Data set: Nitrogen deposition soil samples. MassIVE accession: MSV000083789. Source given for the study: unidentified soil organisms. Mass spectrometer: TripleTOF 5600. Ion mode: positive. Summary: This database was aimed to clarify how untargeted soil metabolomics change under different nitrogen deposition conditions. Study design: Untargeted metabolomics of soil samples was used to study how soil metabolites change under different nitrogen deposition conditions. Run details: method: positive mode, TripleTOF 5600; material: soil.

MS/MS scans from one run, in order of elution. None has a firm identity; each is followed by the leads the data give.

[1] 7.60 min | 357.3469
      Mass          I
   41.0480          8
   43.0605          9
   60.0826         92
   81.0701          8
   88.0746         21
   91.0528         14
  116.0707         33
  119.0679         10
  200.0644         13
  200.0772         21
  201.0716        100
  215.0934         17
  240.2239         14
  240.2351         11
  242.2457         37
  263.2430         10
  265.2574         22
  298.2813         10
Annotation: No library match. No formula scored well. Small ions: 116.0707 C5H10NO2+, 88.0746 C4H10NO+, 81.0701 C6H9+.

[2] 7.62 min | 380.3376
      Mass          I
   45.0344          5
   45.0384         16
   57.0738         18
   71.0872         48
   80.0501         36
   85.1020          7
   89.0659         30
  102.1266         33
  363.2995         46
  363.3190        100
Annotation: Ion formula probably C20H46NO5+. Much of the strong signal is not assigned to this ion.

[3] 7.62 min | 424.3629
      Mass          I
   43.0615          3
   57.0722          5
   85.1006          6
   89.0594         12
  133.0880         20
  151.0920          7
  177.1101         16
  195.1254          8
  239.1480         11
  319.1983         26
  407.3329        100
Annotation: [M+NH4]+ of C22H46O6; probably Laureth-5, CCCCCCCCCCCCOCCOCCOCCOCCOCCO or a near isomer. Likely class: Organooxygen compounds.
Peak assignments: 407.3329 C22H47O6+ loss of NH3; 239.1480 C10H23O6+; 85.1006 C6H13+
Possible structures for C22H46O6 [M+NH4]+ (probability): Laureth-5, CCCCCCCCCCCCOCCOCCOCCOCCOCCO, p=73%; CCCCCCCCCCC(C)OCCOCCOCCOCCOCCO, p=4%; not listed, p=23%

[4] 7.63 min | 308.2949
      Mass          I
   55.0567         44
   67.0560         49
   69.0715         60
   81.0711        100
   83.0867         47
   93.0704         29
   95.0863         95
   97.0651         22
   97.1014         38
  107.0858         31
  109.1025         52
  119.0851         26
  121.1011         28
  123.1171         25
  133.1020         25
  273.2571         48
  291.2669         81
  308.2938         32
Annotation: Likely formula C20H37NO ([M+H]+, ion C20H38NO+).
Peak assignments: 308.2938 precursor; 291.2669 C20H35O+ loss of NH3; 273.2571 C20H33+ loss of H2O + NH3; 133.1020 C10H13+; 123.1171 C9H15+; 121.1011 C9H13+; 119.0851 C9H11+; 109.1025 C8H13+; 107.0858 C8H11+; 97.1014 C7H13+; 97.0651 C6H9O+; 95.0863 C7H11+; 93.0704 C7H9+; 83.0867 C6H11+; 81.0711 C6H9+

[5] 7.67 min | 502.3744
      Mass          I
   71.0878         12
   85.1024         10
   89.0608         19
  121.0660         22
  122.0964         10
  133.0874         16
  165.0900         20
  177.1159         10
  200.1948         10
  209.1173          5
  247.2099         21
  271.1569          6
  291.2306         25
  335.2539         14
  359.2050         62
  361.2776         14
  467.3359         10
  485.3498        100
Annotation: Likely formula C27H48O7 ([M+NH4]+, ion C27H52NO7+). Likely class: Benzene and substituted derivatives.
Peak assignments: 485.3498 C27H49O7+ loss of NH3; 467.3359 C27H47O6+ loss of H2O + NH3; 359.2050 C18H31O7+; 209.1173 C12H17O3+; 165.0900 C10H13O2+; 121.0660 C8H9O+; 85.1024 C6H13+
Possible structures for C27H48O7 [M+NH4]+ (probability): CCCCCCC(C)(C)c1ccc(OCCOCCOCCOCCOCCOCCO)cc1, p=13%; CCCCCCCCCc1ccc(OCCOCCOCCOCCOCCOCCO)cc1, p=12%; not listed, p=75%

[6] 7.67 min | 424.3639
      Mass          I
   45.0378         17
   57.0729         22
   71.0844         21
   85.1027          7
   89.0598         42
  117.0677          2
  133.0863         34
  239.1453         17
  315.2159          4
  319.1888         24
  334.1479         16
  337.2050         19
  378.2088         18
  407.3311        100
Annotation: Composition C22H50NO6+; not identified further. This scan alone may not settle the call.

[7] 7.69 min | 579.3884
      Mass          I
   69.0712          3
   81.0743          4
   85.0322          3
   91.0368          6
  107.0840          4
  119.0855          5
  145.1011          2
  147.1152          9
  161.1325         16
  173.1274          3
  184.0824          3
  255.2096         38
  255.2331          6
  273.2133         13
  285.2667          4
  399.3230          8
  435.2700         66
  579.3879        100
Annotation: [M+H]+ of C33H54O8; probably Timosaponin a1, CC1CCC2(OC1)OC1CC3C4CCC5CC(OC6OC(CO)C(O)C(O)C6O)CCC5(C)C4CCC3(C)C1C2C or a near isomer.
Peak assignments: 579.3879 precursor; 435.2700 C25H39O6+; 399.3230 C27H43O2+; 255.2331 C16H31O2+; 255.2096 C19H27+; 161.1325 C12H17+; 119.0855 C9H11+; 107.0840 C8H11+
Possible structures for C33H54O8 [M+H]+ (probability): Timosaponin a1, CC1CCC2(OC1)OC1CC3C4CCC5CC(OC6OC(CO)C(O)C(O)C6O)CCC5(C)C4CCC3(C)C1C2C, p=32%; CC1CCC2(OC1)OC1CC3C4CCC5CC(OC(O)C(O)=C(O)C(O)CCO)CCC5(C)C4CCC3(C)C1C2C, p=7%; CC(CCC1(O)OC2CC3C4CC=C5CCCCC5(C)C4CCC3(C)C2C1C)COC1OC(CO)C(O)C(O)C1O, p=4%; CC(C)C=CC1(O)OC2CC3C4CCC5CC(OC6OC(CO)C(O)C(O)C6O)CCC5(C)C4CCC3(C)C2C1C, p=4%; CC1CCC2(OC1)OC1CC3C4CCC5CC(OC6C(CO)OC(O)C(O)C6O)CCC5(C)C4CCC3(C)C1C2C, p=3%; not listed, p=50%

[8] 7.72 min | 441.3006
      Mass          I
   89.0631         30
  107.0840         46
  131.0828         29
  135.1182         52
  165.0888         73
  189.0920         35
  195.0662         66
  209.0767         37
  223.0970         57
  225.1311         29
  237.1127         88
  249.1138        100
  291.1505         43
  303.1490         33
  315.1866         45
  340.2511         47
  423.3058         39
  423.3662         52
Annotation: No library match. No formula scored well. Small ions: 135.1182 C10H15+.

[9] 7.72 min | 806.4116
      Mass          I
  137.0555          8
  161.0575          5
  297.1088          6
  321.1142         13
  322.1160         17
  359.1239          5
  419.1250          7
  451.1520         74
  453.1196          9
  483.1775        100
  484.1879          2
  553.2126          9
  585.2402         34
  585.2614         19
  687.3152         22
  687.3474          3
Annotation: Ion formula probably C45H60NO12+.
Peak assignments: 687.3152 C40H47O10+; 483.1775 C30H27O6+; 453.1196 C24H21O9+; 419.1250 C28H19O4+; 322.1160 C12H20NO9+

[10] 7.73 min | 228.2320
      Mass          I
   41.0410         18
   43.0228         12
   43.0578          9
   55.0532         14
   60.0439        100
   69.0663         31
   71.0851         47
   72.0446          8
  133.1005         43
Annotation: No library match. No formula scored well. Small ions: 72.0446 C3H6NO+, 71.0851 C5H11+, 60.0439 C2H6NO+, 55.0532 C4H7+.

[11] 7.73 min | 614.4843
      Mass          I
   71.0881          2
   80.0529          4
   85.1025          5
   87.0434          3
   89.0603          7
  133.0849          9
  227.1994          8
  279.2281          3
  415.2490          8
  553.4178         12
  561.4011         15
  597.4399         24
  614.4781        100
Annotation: Ion formula probably C31H68NO10+.

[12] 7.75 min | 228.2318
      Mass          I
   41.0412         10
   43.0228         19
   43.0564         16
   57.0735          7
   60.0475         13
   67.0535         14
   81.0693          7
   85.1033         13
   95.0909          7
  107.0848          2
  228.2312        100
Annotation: Composition C14H30NO+; not identified further. This scan alone may not settle the call.

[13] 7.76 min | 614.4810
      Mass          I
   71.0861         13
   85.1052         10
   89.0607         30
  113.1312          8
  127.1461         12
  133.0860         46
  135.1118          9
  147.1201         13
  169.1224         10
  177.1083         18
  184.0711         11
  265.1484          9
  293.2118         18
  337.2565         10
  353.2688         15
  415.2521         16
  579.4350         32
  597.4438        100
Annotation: Composition C31H68NO10+; not identified further. This scan alone may not settle the call.

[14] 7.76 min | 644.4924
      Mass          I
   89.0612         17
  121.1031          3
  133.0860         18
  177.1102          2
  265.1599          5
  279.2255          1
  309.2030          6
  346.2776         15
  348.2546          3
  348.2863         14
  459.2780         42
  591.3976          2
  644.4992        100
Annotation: Likely formula C32H66O11 ([M+NH4]+, ion C32H70NO11+).
Peak assignments: 644.4992 precursor; 459.2780 C20H43O11+; 348.2546 C21H34NO3+; 309.2030 C18H29O4+; 265.1599 C19H21O+; 133.0860 C6H13O3+; 89.0612 C4H9O2+
Possible structures for C32H66O11 [M+NH4]+ (probability): CCCCCCCCCCCCOCCOCCOCCOCCOCCOCCOCCOCCOCCOCCO, p=49%; not listed, p=51%

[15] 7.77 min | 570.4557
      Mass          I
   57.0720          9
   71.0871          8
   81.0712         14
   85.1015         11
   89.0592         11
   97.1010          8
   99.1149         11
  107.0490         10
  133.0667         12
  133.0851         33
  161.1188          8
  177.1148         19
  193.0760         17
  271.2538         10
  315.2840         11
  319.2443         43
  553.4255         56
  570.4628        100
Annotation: Ion formula probably C29H64NO9+. This scan alone may not settle the call.
Peak assignments: 570.4628 precursor; 553.4255 C29H61O9+ loss of NH3; 133.0851 C6H13O3+; 107.0490 C7H7O+; 97.1010 C7H13+; 89.0592 C4H9O2+; 85.1015 C6H13+; 81.0712 C6H9+
